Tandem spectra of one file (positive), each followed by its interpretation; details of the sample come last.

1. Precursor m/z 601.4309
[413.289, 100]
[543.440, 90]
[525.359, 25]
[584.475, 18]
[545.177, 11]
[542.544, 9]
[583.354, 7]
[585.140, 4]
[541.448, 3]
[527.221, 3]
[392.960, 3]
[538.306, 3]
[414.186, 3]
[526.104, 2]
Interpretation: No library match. Candidate ion formulas, none certain: C39H57N2O3+, score 0.35. Retention time: 27.4 min.

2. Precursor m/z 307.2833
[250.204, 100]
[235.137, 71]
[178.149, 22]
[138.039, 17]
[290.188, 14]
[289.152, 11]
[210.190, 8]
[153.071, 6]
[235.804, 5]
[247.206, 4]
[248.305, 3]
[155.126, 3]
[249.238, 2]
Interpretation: Ion formula C18H35N4+; adduct and structure open. This scan alone may not settle the call. Much of the strong signal is not assigned to this ion. Retention time: 25.1 min.

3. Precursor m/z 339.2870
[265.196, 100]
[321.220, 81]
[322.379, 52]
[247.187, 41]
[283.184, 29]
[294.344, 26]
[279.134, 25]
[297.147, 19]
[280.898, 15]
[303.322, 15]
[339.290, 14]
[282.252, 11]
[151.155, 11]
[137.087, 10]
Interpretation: Ion formula C21H39O3+; adduct and structure open. This scan alone may not settle the call. Much of the strong signal is not assigned to this ion. Retention time: 25.5 min.

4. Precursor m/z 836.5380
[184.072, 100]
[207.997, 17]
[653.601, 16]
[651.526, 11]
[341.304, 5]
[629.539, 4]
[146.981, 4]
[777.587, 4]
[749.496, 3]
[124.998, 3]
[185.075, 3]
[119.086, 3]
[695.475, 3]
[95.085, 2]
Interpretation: Likely formula C46H78NO10P ([M+H]+, ion C46H79NO10P+). Likely class: Glycerophospholipids. Estimated probability 0.83. Retention time: 26.0 min.

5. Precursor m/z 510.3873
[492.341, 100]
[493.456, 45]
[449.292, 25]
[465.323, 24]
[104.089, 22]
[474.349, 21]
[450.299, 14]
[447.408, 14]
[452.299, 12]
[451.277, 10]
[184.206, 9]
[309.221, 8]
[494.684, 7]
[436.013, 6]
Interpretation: Best ion formula, uncertain: C26H57NO6P+. Much of the strong signal is not assigned to this ion. Retention time: 27.0 min.

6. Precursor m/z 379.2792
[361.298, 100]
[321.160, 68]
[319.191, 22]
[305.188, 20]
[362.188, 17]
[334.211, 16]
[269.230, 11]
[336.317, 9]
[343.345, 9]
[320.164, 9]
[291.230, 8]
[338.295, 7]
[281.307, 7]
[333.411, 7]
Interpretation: Ion formula C21H40NaO4+; adduct and structure open. Another ion of the same compound would help confirm this. Much of the strong signal is not assigned to this ion. Retention time: 25.5 min.

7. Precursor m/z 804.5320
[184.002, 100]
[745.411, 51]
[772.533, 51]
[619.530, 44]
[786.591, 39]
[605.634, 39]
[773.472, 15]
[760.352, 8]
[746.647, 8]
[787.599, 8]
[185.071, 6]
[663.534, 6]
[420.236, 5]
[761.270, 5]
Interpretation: Best ion formula, uncertain: C42H79NO11P+. Much of the strong signal is not assigned to this ion. Retention time: 27.2 min.

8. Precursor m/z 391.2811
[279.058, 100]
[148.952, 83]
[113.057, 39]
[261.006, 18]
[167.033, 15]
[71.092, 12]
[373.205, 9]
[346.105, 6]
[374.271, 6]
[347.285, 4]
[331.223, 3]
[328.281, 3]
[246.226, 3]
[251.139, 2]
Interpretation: Best ion formula, uncertain: C24H39O4+. Much of the strong signal is not assigned to this ion. Retention time: 25.2 min.

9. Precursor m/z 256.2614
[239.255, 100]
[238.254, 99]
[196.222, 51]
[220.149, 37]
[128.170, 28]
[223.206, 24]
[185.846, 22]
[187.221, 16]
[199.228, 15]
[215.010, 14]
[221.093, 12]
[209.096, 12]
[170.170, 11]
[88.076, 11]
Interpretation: Best ion formula, uncertain: C16H34NO+. Much of the strong signal is not assigned to this ion. Retention time: 26.0 min.

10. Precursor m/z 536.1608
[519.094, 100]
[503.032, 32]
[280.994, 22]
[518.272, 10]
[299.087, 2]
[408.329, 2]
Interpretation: Likely siloxane background ion. This scan alone may not settle the call. Estimated probability 0.93. Retention time: 25.9 min.

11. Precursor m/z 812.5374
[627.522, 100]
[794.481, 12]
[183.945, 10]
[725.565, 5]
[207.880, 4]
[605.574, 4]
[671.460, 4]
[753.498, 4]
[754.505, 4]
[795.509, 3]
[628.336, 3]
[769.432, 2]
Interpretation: Best ion formula, uncertain: C44H79NO10P+. Likely class: Glycerophospholipids. Estimated probability 0.81. Retention time: 28.4 min.

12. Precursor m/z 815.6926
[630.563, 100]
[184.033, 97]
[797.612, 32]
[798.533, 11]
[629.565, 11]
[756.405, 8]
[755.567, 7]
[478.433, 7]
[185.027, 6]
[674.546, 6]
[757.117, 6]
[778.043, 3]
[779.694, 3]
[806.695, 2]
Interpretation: Best ion formula, uncertain: C47H96N2O6P+. Retention time: 25.5 min.

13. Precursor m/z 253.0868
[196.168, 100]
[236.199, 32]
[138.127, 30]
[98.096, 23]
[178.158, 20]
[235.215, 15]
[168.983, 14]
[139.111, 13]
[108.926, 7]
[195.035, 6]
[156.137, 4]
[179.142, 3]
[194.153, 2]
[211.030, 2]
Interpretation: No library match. No confident formula. Low-mass fragments fit 139.111 C9H15O+. Retention time: 25.1 min.

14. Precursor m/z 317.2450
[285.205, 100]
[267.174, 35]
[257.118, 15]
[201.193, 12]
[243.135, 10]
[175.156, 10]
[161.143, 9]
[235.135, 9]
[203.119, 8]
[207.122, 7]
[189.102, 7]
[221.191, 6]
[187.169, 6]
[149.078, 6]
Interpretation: Best ion formula, uncertain: C21H33O2+. Another ion of the same compound would help confirm this. Much of the strong signal is not assigned to this ion. Retention time: 27.1 min.

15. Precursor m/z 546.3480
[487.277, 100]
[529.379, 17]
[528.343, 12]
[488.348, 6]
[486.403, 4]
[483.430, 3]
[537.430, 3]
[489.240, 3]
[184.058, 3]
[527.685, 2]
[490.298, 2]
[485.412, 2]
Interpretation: Tentatively the lipid LPC 18:0 or its isomer PC O-18:0 (C26H54NO7P, [M+Na]+). Estimated probability 0.58. Retention time: 26.0 min.

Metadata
Source: Mus musculus
This injection: method: LC-MS/MS lipidomics, HSS T3 column, Velos Orbitrap, positive mode; strain: C57BL/6J; material: lung
Dataset: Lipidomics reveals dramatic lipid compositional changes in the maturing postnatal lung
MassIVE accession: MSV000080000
